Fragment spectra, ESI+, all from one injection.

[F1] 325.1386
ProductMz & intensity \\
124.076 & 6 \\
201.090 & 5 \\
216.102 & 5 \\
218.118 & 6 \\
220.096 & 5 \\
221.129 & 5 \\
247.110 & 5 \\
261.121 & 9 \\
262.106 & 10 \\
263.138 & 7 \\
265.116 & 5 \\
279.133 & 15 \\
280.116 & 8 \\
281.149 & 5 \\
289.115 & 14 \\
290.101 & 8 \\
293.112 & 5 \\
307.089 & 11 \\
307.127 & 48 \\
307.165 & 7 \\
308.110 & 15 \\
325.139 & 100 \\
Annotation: Low-mass fragments fit 124.076 C7H10NO+. RT 2.4 min.

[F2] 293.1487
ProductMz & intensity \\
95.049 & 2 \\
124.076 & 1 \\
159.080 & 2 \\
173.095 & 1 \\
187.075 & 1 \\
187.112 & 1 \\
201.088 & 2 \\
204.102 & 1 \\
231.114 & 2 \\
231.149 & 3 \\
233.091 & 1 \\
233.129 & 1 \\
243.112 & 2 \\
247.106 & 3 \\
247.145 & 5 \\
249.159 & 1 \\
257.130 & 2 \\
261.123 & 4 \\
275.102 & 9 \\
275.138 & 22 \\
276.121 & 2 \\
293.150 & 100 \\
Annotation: Low-mass fragments fit 124.076 C7H10NO+, 95.049 C6H7O+. RT 2.6 min.

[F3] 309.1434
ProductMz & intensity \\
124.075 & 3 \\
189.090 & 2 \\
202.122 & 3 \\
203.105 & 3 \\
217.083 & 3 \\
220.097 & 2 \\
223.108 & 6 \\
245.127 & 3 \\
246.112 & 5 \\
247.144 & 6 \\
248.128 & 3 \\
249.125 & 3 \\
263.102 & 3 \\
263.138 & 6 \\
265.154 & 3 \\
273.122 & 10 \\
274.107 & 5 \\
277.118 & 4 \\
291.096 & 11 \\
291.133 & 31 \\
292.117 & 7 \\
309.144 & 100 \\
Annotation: Low-mass fragments fit 124.075 C7H10NO+. RT 2.5 min.

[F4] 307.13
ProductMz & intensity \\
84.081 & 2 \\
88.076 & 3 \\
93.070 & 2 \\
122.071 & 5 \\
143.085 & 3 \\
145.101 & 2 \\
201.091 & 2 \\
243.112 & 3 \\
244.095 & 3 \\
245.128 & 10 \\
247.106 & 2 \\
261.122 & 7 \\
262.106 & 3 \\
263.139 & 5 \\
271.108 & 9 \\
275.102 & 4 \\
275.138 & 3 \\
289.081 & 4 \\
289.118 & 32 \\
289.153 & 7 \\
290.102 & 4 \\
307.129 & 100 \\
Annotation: Low-mass fragments fit 143.085 C11H11+, 122.071 C6H8N3+, 93.070 C7H9+, 88.076 C4H10NO+, 84.081 C5H10N+. RT 2.3 min.

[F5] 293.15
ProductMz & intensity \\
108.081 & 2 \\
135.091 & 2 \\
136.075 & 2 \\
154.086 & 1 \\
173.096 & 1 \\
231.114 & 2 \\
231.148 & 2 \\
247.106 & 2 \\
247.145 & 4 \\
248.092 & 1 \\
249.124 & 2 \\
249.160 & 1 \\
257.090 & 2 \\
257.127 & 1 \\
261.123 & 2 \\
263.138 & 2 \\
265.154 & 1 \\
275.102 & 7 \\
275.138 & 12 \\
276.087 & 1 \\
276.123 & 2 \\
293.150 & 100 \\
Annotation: Low-mass fragments fit 154.086 C8H12NO2+, 136.075 C8H10NO+, 135.091 C8H11N2+, 108.081 C7H10N+. RT 2.4 min.

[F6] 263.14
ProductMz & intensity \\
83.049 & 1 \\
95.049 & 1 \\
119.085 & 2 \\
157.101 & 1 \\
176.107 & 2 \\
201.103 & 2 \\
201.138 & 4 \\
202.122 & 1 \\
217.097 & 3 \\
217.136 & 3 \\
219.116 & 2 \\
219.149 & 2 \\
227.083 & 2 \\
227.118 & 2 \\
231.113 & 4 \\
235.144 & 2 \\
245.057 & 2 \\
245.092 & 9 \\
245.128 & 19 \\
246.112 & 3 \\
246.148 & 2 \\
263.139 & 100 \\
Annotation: Low-mass fragments fit 157.101 C12H13+, 119.085 C9H11+, 95.049 C6H7O+, 83.049 C5H7O+. RT 2.5 min.

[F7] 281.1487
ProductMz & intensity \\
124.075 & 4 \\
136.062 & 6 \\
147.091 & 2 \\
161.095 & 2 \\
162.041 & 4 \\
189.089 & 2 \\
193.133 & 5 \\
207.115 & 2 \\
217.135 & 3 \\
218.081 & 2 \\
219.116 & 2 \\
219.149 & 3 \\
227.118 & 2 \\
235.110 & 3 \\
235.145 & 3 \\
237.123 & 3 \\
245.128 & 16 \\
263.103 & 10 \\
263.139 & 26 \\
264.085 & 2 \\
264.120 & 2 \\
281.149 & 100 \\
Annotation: Low-mass fragments fit 162.041 C6H4N5O+, 161.095 C11H13O+, 147.091 C9H11N2+, 136.062 C5H6N5+, 124.075 C7H10NO+. RT 2.4 min.

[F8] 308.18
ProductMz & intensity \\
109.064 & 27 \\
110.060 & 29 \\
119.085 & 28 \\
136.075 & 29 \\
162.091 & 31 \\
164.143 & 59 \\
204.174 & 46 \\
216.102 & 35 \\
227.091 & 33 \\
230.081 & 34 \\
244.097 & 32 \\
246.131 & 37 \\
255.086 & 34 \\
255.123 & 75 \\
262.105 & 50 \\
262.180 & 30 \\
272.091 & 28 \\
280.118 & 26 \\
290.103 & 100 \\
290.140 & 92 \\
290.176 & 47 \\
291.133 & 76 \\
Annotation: Low-mass fragments fit 164.143 C11H18N+, 136.075 C8H10NO+, 119.085 C9H11+, 110.060 C6H8NO+, 109.064 C7H9O+. RT 2.5 min.

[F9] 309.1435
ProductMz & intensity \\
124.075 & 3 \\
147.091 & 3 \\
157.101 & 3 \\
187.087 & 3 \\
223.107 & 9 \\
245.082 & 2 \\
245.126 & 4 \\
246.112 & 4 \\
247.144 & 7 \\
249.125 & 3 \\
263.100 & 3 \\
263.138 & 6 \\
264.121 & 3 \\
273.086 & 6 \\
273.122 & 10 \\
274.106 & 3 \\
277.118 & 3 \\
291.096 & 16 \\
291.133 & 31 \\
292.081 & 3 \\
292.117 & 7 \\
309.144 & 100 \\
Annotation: Low-mass fragments fit 157.101 C12H13+, 147.091 C9H11N2+, 124.075 C7H10NO+. RT 2.4 min.

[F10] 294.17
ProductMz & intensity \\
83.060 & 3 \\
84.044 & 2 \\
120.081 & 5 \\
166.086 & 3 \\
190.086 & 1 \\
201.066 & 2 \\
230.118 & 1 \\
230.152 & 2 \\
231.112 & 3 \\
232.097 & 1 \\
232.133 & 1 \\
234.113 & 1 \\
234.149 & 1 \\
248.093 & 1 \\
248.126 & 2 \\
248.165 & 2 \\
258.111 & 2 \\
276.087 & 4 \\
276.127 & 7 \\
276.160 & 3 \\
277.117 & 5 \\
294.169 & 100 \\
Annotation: Low-mass fragments fit 120.081 C8H10N+, 84.044 C4H6NO+, 83.060 C4H7N2+. RT 2.5 min.

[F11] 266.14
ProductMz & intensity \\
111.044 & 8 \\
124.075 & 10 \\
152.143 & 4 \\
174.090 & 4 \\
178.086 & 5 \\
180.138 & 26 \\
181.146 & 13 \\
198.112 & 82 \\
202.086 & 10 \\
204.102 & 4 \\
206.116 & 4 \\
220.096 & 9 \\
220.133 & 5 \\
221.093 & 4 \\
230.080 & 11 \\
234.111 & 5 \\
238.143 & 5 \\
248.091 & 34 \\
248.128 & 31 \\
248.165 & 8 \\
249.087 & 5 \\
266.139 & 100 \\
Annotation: Low-mass fragments fit 152.143 C10H18N+, 124.075 C7H10NO+, 111.044 C6H7O2+. RT 2.4 min.

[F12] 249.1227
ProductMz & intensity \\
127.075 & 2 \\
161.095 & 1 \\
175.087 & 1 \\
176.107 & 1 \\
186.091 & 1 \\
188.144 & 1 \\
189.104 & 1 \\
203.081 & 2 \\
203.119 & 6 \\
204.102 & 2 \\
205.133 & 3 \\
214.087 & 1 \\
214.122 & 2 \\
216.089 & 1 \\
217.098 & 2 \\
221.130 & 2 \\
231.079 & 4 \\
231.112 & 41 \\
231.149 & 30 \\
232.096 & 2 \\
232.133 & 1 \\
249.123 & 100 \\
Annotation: Low-mass fragments fit 127.075 C7H11O2+. RT 2.3 min.

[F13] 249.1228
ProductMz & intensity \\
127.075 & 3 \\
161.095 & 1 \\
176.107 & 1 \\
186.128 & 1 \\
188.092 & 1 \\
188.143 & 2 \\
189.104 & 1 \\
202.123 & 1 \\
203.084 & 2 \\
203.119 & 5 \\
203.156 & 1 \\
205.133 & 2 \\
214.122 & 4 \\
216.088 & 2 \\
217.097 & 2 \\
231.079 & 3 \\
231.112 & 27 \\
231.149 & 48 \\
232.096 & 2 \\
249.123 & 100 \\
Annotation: Low-mass fragments fit 127.075 C7H11O2+. RT 2.4 min.

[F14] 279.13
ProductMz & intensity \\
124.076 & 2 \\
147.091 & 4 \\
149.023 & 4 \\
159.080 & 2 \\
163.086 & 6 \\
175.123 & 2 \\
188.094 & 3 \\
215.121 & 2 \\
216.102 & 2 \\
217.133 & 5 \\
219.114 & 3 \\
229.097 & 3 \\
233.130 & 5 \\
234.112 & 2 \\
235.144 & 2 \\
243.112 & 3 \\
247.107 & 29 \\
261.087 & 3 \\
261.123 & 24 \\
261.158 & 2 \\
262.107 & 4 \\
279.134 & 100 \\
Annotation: Low-mass fragments fit 124.076 C7H10NO+. RT 2.6 min.

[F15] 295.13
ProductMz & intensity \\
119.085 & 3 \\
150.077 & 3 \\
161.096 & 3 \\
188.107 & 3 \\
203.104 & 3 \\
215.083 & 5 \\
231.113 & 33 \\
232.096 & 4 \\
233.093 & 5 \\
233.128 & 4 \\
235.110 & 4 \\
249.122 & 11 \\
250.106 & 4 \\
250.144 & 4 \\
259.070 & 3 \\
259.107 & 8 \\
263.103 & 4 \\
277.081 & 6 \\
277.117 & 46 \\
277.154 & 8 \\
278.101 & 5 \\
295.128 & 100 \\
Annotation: Low-mass fragments fit 150.077 C6H8N5+, 119.085 C9H11+. RT 2.5 min.

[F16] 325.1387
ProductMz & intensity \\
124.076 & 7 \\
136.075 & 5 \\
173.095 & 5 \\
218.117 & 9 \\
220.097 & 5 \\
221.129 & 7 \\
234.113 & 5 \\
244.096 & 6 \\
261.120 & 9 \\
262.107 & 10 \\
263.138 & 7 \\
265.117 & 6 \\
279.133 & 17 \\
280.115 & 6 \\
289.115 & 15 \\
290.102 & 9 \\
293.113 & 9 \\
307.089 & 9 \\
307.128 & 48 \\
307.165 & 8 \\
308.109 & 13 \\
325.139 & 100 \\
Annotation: Low-mass fragments fit 124.076 C7H10NO+. RT 2.5 min.

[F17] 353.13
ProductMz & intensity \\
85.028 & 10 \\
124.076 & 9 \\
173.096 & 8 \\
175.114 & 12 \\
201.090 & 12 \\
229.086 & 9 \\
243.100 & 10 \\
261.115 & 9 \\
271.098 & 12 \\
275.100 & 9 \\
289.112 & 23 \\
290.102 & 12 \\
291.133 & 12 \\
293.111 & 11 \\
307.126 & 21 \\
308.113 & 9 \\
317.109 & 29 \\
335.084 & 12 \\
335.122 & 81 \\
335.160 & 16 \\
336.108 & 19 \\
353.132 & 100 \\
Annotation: Likely metal adduct ion. RT 2.4 min.

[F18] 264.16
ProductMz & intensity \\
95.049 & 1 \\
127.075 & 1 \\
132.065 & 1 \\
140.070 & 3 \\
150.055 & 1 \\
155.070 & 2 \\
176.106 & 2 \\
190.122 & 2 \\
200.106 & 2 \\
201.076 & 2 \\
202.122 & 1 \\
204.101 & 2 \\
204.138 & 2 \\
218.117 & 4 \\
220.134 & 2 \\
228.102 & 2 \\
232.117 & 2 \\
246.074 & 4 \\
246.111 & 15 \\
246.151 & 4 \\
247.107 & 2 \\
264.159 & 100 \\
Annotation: Low-mass fragments fit 155.070 C8H11O3+, 140.070 C7H10NO2+, 132.065 C5H10NO3+, 127.075 C7H11O2+, 95.049 C6H7O+. RT 2.5 min.

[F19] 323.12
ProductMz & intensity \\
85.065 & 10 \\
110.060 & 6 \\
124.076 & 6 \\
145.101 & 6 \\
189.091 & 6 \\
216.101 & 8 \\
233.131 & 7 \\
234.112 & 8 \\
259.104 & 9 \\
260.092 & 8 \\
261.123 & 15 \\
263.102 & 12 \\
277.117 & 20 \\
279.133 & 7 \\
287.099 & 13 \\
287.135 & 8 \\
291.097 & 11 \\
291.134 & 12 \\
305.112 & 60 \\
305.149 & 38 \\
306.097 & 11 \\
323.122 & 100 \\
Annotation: Low-mass fragments fit 124.076 C7H10NO+, 110.060 C6H8NO+, 85.065 C5H9O+. RT 2.6 min.

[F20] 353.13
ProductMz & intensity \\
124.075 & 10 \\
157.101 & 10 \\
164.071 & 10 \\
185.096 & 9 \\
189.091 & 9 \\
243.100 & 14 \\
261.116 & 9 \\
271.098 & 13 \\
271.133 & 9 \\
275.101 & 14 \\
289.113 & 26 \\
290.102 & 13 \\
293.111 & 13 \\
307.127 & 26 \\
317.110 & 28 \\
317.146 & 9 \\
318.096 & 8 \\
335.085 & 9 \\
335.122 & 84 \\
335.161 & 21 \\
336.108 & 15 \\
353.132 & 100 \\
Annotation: Likely metal adduct ion. RT 2.5 min.

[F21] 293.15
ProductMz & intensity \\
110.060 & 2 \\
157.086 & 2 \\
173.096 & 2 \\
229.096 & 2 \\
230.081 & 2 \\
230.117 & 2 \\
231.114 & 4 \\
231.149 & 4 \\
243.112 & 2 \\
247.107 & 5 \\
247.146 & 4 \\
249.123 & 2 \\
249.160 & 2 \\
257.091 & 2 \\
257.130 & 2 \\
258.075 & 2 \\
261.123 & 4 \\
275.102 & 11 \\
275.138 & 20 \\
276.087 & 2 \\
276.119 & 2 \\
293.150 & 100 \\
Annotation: Low-mass fragments fit 157.086 C8H13O3+, 110.060 C6H8NO+. RT 2.5 min.

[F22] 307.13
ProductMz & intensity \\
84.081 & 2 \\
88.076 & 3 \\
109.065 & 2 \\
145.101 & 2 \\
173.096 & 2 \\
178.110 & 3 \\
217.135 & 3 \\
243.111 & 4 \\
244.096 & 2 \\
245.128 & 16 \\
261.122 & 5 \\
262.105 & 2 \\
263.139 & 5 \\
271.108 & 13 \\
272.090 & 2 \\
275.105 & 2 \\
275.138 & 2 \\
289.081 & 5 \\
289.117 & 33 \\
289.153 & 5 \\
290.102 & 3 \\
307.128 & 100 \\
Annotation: Low-mass fragments fit 109.065 C7H9O+, 88.076 C4H10NO+, 84.081 C5H10N+. RT 2.4 min.
